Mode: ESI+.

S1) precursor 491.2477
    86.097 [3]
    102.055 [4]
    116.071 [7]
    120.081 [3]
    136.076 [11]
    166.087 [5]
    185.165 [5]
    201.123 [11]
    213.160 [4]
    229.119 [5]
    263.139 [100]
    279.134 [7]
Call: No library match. Formula: undetermined. Fragments with one fitting formula: 136.076 C8H10NO+, 116.071 C5H10NO2+. Retention 138 s.

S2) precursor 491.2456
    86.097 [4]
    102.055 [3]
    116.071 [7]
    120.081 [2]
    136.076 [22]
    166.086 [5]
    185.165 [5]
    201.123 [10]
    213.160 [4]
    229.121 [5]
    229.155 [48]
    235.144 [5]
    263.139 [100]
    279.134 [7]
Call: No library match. Formula: undetermined. Fragments with one fitting formula: 136.076 C8H10NO+, 116.071 C5H10NO2+. Commonly read as 136.076 (tyrosine immonium), though other structures fit. Retention 139 s.

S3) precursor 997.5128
    110.071 [100] C5H8N3+
    155.093 [47] C6H11N4O+
    181.097 [19] C9H13N2O2+
    191.081 [84] C10H11N2O2+
    217.119 [39]
    266.124 [50]
    314.171 [71]
    346.151 [69]
    363.179 [89]
    446.215 [30]
    474.210 [94]
    598.330 [22]
    684.349 [55]
    997.516 [40] C46H69N12O13+ (precursor)
Call: Ion C46H69N12O13+, likely [M+H]+ of C46H68N12O13; structure open. Retention 140 s.

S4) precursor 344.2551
    86.097 [100] C5H12N+
    132.102 [2]
    185.165 [58] C10H21N2O+
    199.181 [12] C11H23N2O+
    213.160 [22] C11H21N2O2+
    227.176 [4] C12H23N2O2+
    231.171 [8] C11H23N2O3+
Call: [M+H]+ of C17H33N3O4; a weak lead is Val-Leu-Ile, CCC(C)C(NC(=O)C(CC(C)C)NC(=O)C(N)C(C)C)C(=O)O or something close to it. Class: Polypeptides. Retention 142 s.

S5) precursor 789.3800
    86.097 [17] C5H12N+
    120.081 [46] C8H10N+
    147.077 [36] C5H11N2O3+
    167.082 [16] C8H11N2O2+
    184.108 [14] C8H14N3O2+
    212.103 [93] C9H14N3O3+
    233.129 [13] C13H17N2O2+
    244.129 [100] C10H18N3O4+
    245.132 [56]
    246.134 [26]
    327.166 [58]
    350.134 [16]
    412.220 [28]
    505.248 [12]
Call: Ion C36H53N8O12+, likely [M+H]+ of C36H52N8O12; structure open. Class: Polypeptides. A better scan would help confirm this. Retention 143 s.

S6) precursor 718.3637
    120.081 [22] C8H10N+
    136.076 [50] C8H10NO+
    147.077 [11] C5H11N2O3+
    155.118 [5] C8H15N2O+
    169.134 [4]
    203.121 [5] C9H19N2OS+
    227.103 [5] C10H15N2O4+
    233.129 [4]
    244.129 [30] C10H18N3O4+
    245.113 [100] C10H17N2O5+
    283.144 [28]
    311.139 [16]
    341.182 [47] C15H25N4O5+
    408.177 [12]
Call: Tentative composition C34H52N7O8S+. A better scan would help confirm this. Retention 143 s.
Possible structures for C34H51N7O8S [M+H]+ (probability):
  CSCCC(NC(=O)C(N)C(C)C)C(=O)NC(Cc1ccccc1)C(=O)N1CCCC1C(=O)N1CCCC1C(=O)NC(CCC(N)=O)C(=O)O 36%
  something else 64%

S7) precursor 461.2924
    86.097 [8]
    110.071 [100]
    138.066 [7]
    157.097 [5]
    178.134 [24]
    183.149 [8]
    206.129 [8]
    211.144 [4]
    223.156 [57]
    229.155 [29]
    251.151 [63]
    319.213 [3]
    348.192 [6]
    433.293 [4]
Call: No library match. Tentative formulas, best first: C28H37N4O2+ (score 0.23, explains 83%). Fragments with one fitting formula: 138.066 C6H8N3O+, 110.071 C5H8N3+, 86.097 C5H12N+. Commonly read as 110.071 (histidine immonium), though other structures fit. Retention 144 s.

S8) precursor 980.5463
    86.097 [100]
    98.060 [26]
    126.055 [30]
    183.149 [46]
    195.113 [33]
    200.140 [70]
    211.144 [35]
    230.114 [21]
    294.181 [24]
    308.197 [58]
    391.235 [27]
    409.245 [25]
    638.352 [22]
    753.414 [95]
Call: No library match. Formula: undetermined. Fragments with one fitting formula: 126.055 C6H8NO2+, 98.060 C5H8NO+, 86.097 C5H12N+. Commonly read as 86.097 (leucine or isoleucine immonium), though other structures fit. Retention 144 s.

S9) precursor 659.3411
    120.081 [5] C8H10N+
    143.118 [3]
    148.061 [2]
    169.097 [2]
    171.113 [3]
    217.134 [26] C13H17N2O+
    245.113 [100] C10H17N2O5+
    268.166 [6] C13H22N3O3+
    273.160 [2]
    387.240 [4]
    392.182 [3]
    415.235 [3]
    489.235 [14] C24H33N4O7+
Call: [M+H]+ of C32H46N6O9; probably CC(NC(=O)C(N)C(C)C)C(=O)N1CCCC1C(=O)NC(Cc1ccccc1)C(=O)N1CCCC1C(=O)NC(CCC(=O)O)C(=O)O or a near isomer. Class: Carboxylic acids and derivatives. Retention 146 s.
Possible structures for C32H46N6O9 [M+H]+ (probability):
  CC(NC(=O)C(N)C(C)C)C(=O)N1CCCC1C(=O)NC(Cc1ccccc1)C(=O)N1CCCC1C(=O)NC(CCC(=O)O)C(=O)O 79%
  something else 21%

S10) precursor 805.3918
    98.060 [11] C5H8NO+
    101.071 [14] C4H9N2O+
    115.087 [16] C5H11N2O+
    120.081 [14] C8H10N+
    126.055 [15] C6H8NO2+
    155.118 [12] C8H15N2O+
    203.121 [12] C9H19N2OS+
    216.098 [13] C8H14N3O4+
    226.119 [48] C10H16N3O3+
    251.121 [14]
    323.172 [15]
    331.162 [26]
    428.214 [89]
    527.283 [100]
Call: Ion C37H57N8O10S+, likely [M+H]+ of C37H56N8O10S; structure open. Retention 147 s.
Possible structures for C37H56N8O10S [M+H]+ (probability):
  CSCCC(N)C(=O)NC(Cc1ccccc1)C(=O)N1CCCC1C(=O)N1CCCC1C(=O)NC(CCC(N)=O)C(=O)NC(CO)C(=O)NC(C(=O)O)C(C)C (in silico) 19%
  something else 81%

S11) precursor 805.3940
    98.060 [12] C5H8NO+
    101.071 [13] C4H9N2O+
    115.087 [15] C5H11N2O+
    120.081 [17] C8H10N+
    126.055 [13] C6H8NO2+
    203.121 [14] C9H19N2OS+
    216.098 [18] C8H14N3O4+
    226.119 [48] C10H16N3O3+
    251.121 [13]
    323.172 [14]
    331.161 [25]
    428.214 [100]
    430.230 [11]
    527.283 [94]
Call: Ion C37H57N8O10S+, likely [M+H]+ of C37H56N8O10S; structure open. Retention 148 s.
Possible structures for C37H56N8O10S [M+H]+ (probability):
  CSCCC(N)C(=O)NC(Cc1ccccc1)C(=O)N1CCCC1C(=O)N1CCCC1C(=O)NC(CCC(N)=O)C(=O)NC(CO)C(=O)NC(C(=O)O)C(C)C (in silico) 19%
  something else 81%

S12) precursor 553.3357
    86.097 [7] C5H12N+
    98.060 [3]
    126.055 [5] C6H8NO2+
    155.118 [3]
    183.113 [3]
    195.113 [4] C10H15N2O2+
    200.140 [15] C9H18N3O2+
    228.135 [4] C10H18N3O3+
    229.155 [63] C11H21N2O3+
    325.187 [3]
    326.208 [100] C16H28N3O4+
Call: [M+H]+ of C26H44N6O7; a weak lead is CCC(C)C(NC(=O)C(N)CC(N)=O)C(=O)N1CCCC1C(=O)N1CCCC1C(=O)NC(CC(C)C)C(=O)O or something close to it. Class: Polypeptides. Retention 149 s.
Possible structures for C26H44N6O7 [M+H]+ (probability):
  CCC(C)C(NC(=O)C(N)CC(N)=O)C(=O)N1CCCC1C(=O)N1CCCC1C(=O)NC(CC(C)C)C(=O)O 30%
  CCC(C)C(NC(=O)C1CCCN1C(=O)C1CCCN1C(=O)C(NC(=O)C(N)CC(N)=O)C(C)CC)C(=O)O (in silico) 10%
  something else 60%

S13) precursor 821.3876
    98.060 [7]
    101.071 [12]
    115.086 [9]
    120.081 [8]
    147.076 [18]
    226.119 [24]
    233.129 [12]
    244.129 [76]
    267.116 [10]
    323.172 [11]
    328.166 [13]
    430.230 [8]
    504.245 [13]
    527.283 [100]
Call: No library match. Formula: undetermined. Fragments with one fitting formula: 147.076 C5H11N2O3+, 120.081 C8H10N+, 115.086 C5H11N2O+, 101.071 C4H9N2O+, 98.060 C5H8NO+. Retention 151 s.

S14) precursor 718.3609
    120.081 [12] C8H10N+
    126.055 [6] C6H8NO2+
    130.050 [5] C5H8NO3+
    147.076 [19] C5H11N2O3+
    155.118 [9] C8H15N2O+
    195.113 [6] C10H15N2O2+
    203.121 [11] C9H19N2OS+
    217.134 [6] C13H17N2O+
    227.103 [5] C10H15N2O4+
    231.117 [7]
    244.129 [59] C10H18N3O4+
    245.129 [5] C14H17N2O2+
    341.182 [100] C15H25N4O5+
    488.251 [9]
Call: [M+H]+ of C34H51N7O8S; a weak lead is CSCCC(NC(=O)C(N)C(C)C)C(=O)NC(Cc1ccccc1)C(=O)N1CCCC1C(=O)N1CCCC1C(=O)NC(CCC(N)=O)C(=O)O or something close to it. Class: Polypeptides. Retention 151 s.
Possible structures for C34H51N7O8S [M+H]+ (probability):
  CSCCC(NC(=O)C(N)C(C)C)C(=O)NC(Cc1ccccc1)C(=O)N1CCCC1C(=O)N1CCCC1C(=O)NC(CCC(N)=O)C(=O)O 56%
  something else 44%

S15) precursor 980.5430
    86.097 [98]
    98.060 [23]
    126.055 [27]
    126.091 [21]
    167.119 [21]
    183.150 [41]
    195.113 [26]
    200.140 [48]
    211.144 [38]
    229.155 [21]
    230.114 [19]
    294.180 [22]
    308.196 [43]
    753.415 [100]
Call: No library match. Formula: undetermined. Fragments with one fitting formula: 167.119 C9H15N2O+, 126.091 C7H12NO+, 126.055 C6H8NO2+, 98.060 C5H8NO+, 86.097 C5H12N+. Commonly read as 86.097 (leucine or isoleucine immonium), though other structures fit. Retention 152 s.

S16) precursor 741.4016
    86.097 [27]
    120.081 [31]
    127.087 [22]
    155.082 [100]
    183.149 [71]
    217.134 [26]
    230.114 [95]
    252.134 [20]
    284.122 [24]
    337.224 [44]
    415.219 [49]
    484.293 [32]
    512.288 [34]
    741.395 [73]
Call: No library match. Formula: undetermined. Fragments with one fitting formula: 155.082 C7H11N2O2+, 127.087 C6H11N2O+, 120.081 C8H10N+, 86.097 C5H12N+. Commonly read as 120.081 (phenylalanine immonium), 86.097 (leucine or isoleucine immonium), though other structures fit. Retention 152 s.

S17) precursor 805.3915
    101.071 [12] C4H9N2O+
    115.087 [11] C5H11N2O+
    120.081 [16] C8H10N+
    126.055 [12] C6H8NO2+
    155.118 [12] C8H15N2O+
    195.113 [11]
    203.121 [17] C9H19N2OS+
    216.098 [14] C8H14N3O4+
    217.082 [10]
    226.119 [41] C10H16N3O3+
    323.172 [13]
    331.161 [31]
    428.214 [100]
    527.283 [57]
Call: Ion C37H57N8O10S+, likely [M+H]+ of C37H56N8O10S; structure open. Retention 152 s.

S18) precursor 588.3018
    120.081 [15] C8H10N+
    150.066 [12] C7H8N3O+
    166.086 [15] C9H12NO2+
    169.134 [29] C9H17N2O+
    197.129 [18] C10H17N2O2+
    199.108 [49] C9H15N2O3+
    211.108 [17] C10H15N2O3+
    217.134 [30] C13H17N2O+
    227.103 [66] C10H15N2O4+
    229.119 [32] C10H17N2O4+
    229.155 [43] C11H21N2O3+
    263.144 [13] C19H19O+
    326.171 [22] C15H24N3O5+
    344.182 [100] C15H26N3O6+
Call: Ion C29H42N5O8+, likely [M+H]+ of C29H41N5O8; structure open. Retention 154 s.
Possible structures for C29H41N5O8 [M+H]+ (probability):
  CC(C)C(NC(=O)C(CCC(=O)O)NC(=O)C1CCCN1C(=O)C(Cc1ccccc1)NC(=O)C1CCCN1)C(=O)O (in silico) 22%
  something else 78%

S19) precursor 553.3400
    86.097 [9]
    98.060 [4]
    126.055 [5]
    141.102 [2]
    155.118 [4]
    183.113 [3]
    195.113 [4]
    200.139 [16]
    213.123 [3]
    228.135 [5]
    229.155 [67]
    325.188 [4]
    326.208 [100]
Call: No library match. Tentative formulas, best first: C31H45N4O5+ (score 0.21, explains 100%). Fragments with one fitting formula: 126.055 C6H8NO2+, 86.097 C5H12N+. Retention 155 s.

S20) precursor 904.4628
    101.071 [13] C4H9N2O+
    115.087 [12] C5H11N2O+
    120.081 [19] C8H10N+
    126.055 [11] C6H8NO2+
    155.118 [14] C8H15N2O+
    203.121 [20] C9H19N2OS+
    217.135 [11] C13H17N2O+
    226.119 [34]
    231.116 [12]
    315.166 [9]
    323.171 [12]
    430.230 [14]
    527.283 [100]
    674.351 [10]
Call: Ion C42H66N9O11S+, likely [M+H]+ of C42H65N9O11S; structure open. Retention 155 s.
Possible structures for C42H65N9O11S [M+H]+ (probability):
  CSCCC(NC(=O)C(N)C(C)C)C(=O)NC(Cc1ccccc1)C(=O)N1CCCC1C(=O)N1CCCC1C(=O)NC(CCC(N)=O)C(=O)NC(CO)C(=O)NC(C(=O)O)C(C)C (in silico) 10%
  CSCCC(N)C(=O)NC(C(=O)NC(Cc1ccccc1)C(=O)N1CCCC1C(=O)N1CCCC1C(=O)NC(CCC(N)=O)C(=O)NC(CO)C(=O)NC(C(=O)O)C(C)C)C(C)C (in silico) 3%
  something else 87%

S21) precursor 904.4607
    101.071 [11] C4H9N2O+
    115.087 [11] C5H11N2O+
    118.086 [8] C5H12NO2+
    120.081 [17] C8H10N+
    126.055 [9] C6H8NO2+
    155.118 [14] C8H15N2O+
    203.121 [20] C9H19N2OS+
    217.135 [13]
    226.119 [33]
    231.117 [10]
    323.172 [12]
    430.229 [14]
    527.283 [100]
    674.352 [11]
Call: Ion C42H66N9O11S+, likely [M+H]+ of C42H65N9O11S; structure open. Retention 156 s.
Possible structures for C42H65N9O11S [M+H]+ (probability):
  CSCCC(NC(=O)C(N)C(C)C)C(=O)NC(Cc1ccccc1)C(=O)N1CCCC1C(=O)N1CCCC1C(=O)NC(CCC(N)=O)C(=O)NC(CO)C(=O)NC(C(=O)O)C(C)C (in silico) 10%
  CSCCC(N)C(=O)NC(C(=O)NC(Cc1ccccc1)C(=O)N1CCCC1C(=O)N1CCCC1C(=O)NC(CCC(N)=O)C(=O)NC(CO)C(=O)NC(C(=O)O)C(C)C)C(C)C (in silico) 3%
  something else 87%

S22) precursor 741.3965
    120.081 [30] C8H10N+
    127.087 [19] C6H11N2O+
    155.082 [80] C7H11N2O2+
    167.082 [34] C8H11N2O2+
    183.150 [65] C10H19N2O+
    217.134 [23] C13H17N2O+
    230.114 [100] C9H16N3O4+
    240.171 [17] C12H22N3O2+
    252.135 [18] C12H18N3O3+
    337.223 [48]
    365.219 [26]
    484.292 [29]
    512.287 [39]
    613.286 [21]
Call: Ion C36H53N8O9+, likely [M+H]+ of C36H52N8O9; structure open. Retention 158 s.
Possible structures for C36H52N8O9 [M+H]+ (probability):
  CCC(C)C(NC(=O)C1CCCN1C(=O)CNC(=O)C1CCCN1C(=O)C(N)Cc1ccccc1)C(=O)N1CCCC1C(=O)NC(CC(N)=O)C(=O)O 47%
  something else 53%

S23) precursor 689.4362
    86.097 [5] C5H12N+
    110.071 [47] C5H8N3+
    138.066 [5] C6H8N3O+
    178.134 [16] C10H16N3+
    183.149 [14] C10H19N2O+
    206.129 [4]
    211.144 [9] C11H19N2O2+
    223.156 [40] C11H19N4O+
    229.155 [100] C11H21N2O3+
    251.150 [40] C12H19N4O2+
    364.235 [4]
    439.292 [15]
    461.288 [10] C23H37N6O4+
    689.435 [17] C34H57N8O7+ (precursor)
Call: [M+H]+ of C34H56N8O7; a weak lead is CC(C)CC(NC(=O)C1CCCN1C(=O)C(CC(C)C)NC(=O)C1CCCN1C(=O)C(CC(C)C)NC(=O)C(N)Cc1cnc[nH]1)C(=O)O or something close to it. Retention 162 s.
Possible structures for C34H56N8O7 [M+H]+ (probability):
  CC(C)CC(NC(=O)C1CCCN1C(=O)C(CC(C)C)NC(=O)C1CCCN1C(=O)C(CC(C)C)NC(=O)C(N)Cc1cnc[nH]1)C(=O)O 31%
  CC(C)CC(N)C(=O)NC(Cc1cnc[nH]1)C(=O)NC(CC(C)C)C(=O)N1CCCC1C(=O)NC(CC(C)C)C(=O)N1CCCC1C(=O)O 4%
  something else 65%

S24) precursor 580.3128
    86.097 [2]
    138.053 [7] C5H9NNaO2+
    229.155 [2]
    235.106 [6] C10H16N2NaO3+
    239.137 [6] C10H20N2NaO3+
    336.190 [22] C15H27N3NaO4+
    382.173 [3]
    387.238 [2]
    432.258 [2]
    433.242 [48] C20H34N4NaO5+
    580.311 [100] C29H43N5NaO6+ (precursor)
Call: [M+Na]+ of C29H43N5O6; probably CC(C)C(N)C(=O)NC(C(=O)N1CCCC1C(=O)N1CCCC1C(=O)NC(Cc1ccccc1)C(=O)O)C(C)C or a near isomer. Class: Polypeptides. Retention 163 s.
Possible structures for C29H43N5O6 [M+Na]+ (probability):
  CC(C)C(N)C(=O)NC(C(=O)N1CCCC1C(=O)N1CCCC1C(=O)NC(Cc1ccccc1)C(=O)O)C(C)C 78%
  something else 22%

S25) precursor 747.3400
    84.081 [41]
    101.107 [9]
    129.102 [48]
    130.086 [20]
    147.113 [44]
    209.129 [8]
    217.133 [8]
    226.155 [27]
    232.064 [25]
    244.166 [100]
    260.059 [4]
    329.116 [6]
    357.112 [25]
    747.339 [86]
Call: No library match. Tentative formulas, best first: C43H47N4O8+ (score 0.24, explains 96%). Fragments with one fitting formula: 147.113 C6H15N2O2+, 130.086 C6H12NO2+, 129.102 C6H13N2O+, 101.107 C5H13N2+, 84.081 C5H10N+. Commonly read as 84.081 (lysine or pipecolate immonium), though other structures fit. Retention 165 s.

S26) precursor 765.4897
    84.081 [10] C5H10N+
    86.097 [17] C5H12N+
    129.102 [11] C6H13N2O+
    147.077 [23] C5H11N2O3+
    147.113 [11] C6H15N2O2+
    169.134 [15] C9H17N2O+
    185.165 [15] C10H21N2O+
    211.144 [11] C11H19N2O2+
    213.160 [16] C11H21N2O2+
    244.129 [100] C10H18N3O4+
    244.166 [23] C11H22N3O3+
    440.250 [16] C20H34N5O6+
    555.313 [12] C25H43N6O8+
    747.337 [20]
Call: Tentative composition C37H65N8O9+. Retention 166 s.

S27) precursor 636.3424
    86.097 [8] C5H12N+
    116.071 [20] C5H10NO2+
    120.081 [23] C8H10N+
    136.076 [18] C8H10NO+
    233.129 [100] C13H17N2O2+
    233.163 [15]
    261.124 [73] C14H17N2O3+
    261.159 [11] C15H21N2O2+
    279.134 [10] C14H19N2O4+
    358.213 [4] C20H28N3O3+
    376.187 [28] C19H26N3O5+
    379.202 [2]
    493.282 [2]
    523.203 [2]
Call: Ion C34H46N5O7+, likely [M+H]+ of C34H45N5O7; structure open. A better scan would help confirm this. Retention 168 s.
Possible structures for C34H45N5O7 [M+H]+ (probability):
  CC(C)CC(NC(=O)C(N)Cc1ccccc1)C(=O)N1CCCC1C(=O)NC(Cc1ccc(O)cc1)C(=O)N1CCCC1C(=O)O (in silico) 5%
  CCC(C)C(NC(=O)C(N)Cc1ccccc1)C(=O)N1CCCC1C(=O)NC(Cc1ccc(O)cc1)C(=O)N1CCCC1C(=O)O (in silico) 5%
  something else 90%

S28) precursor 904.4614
    101.071 [11] C4H9N2O+
    115.087 [11] C5H11N2O+
    120.081 [28] C8H10N+
    126.055 [11] C6H8NO2+
    155.118 [18] C8H15N2O+
    203.122 [18] C9H19N2OS+
    217.134 [9] C13H17N2O+
    226.119 [31]
    229.155 [13] C11H21N2O3+
    231.116 [11]
    323.173 [10]
    430.232 [15]
    527.283 [100]
    674.349 [10]
Call: Ion C42H66N9O11S+, likely [M+H]+ of C42H65N9O11S; structure open. Retention 168 s.
Possible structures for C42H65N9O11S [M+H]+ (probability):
  CSCCC(NC(=O)C(N)C(C)C)C(=O)NC(Cc1ccccc1)C(=O)N1CCCC1C(=O)N1CCCC1C(=O)NC(CCC(N)=O)C(=O)NC(CO)C(=O)NC(C(=O)O)C(C)C (in silico) 10%
  CSCCC(N)C(=O)NC(C(=O)NC(Cc1ccccc1)C(=O)N1CCCC1C(=O)N1CCCC1C(=O)NC(CCC(N)=O)C(=O)NC(CO)C(=O)NC(C(=O)O)C(C)C)C(C)C (in silico) 3%
  something else 87%

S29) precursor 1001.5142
    120.081 [33] C8H10N+
    136.076 [32] C8H10NO+
    155.082 [100] C7H11N2O2+
    183.149 [93] C10H19N2O+
    217.134 [21] C13H17N2O+
    230.114 [57] C9H16N3O4+
    233.129 [26] C13H17N2O2+
    240.171 [20] C12H22N3O2+
    252.134 [33] C12H18N3O3+
    261.123 [14] C14H17N2O3+
    337.223 [63]
    365.219 [29]
    594.327 [19]
    1001.512 [20] C50H69N10O12+ (precursor)
Call: [M+H]+ of C50H68N10O12; a weak lead is CCC(C)C(NC(=O)C1CCCN1C(=O)CNC(=O)C1CCCN1C(=O)C(Cc1ccccc1)NC(=O)C1CCCN1C(=O)C(N)Cc1ccc(O)cc1)C(=O)N1CCCC1C(=O)NC(CC(N)=O)C(=O)O or something close to it. Retention 169 s.
Possible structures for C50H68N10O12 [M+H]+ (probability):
  CCC(C)C(NC(=O)C1CCCN1C(=O)CNC(=O)C1CCCN1C(=O)C(Cc1ccccc1)NC(=O)C1CCCN1C(=O)C(N)Cc1ccc(O)cc1)C(=O)N1CCCC1C(=O)NC(CC(N)=O)C(=O)O 39%
  something else 61%

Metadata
Organism: Bacillus cereus
Mass spectrometer: Q Exactive
Preparation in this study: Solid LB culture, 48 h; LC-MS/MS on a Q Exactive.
Study design: Bacillus cereus AH187 wild type and mutant strains were grown on solid LB medium for 48 h. The design compares mutants with the wild type by untargeted mass spectrometry.
Genotype: wild type
Strain: AH187
Time: 48 h
Medium: LB agar
Project: Baccereus
Tags: Bacillus cereus mutants
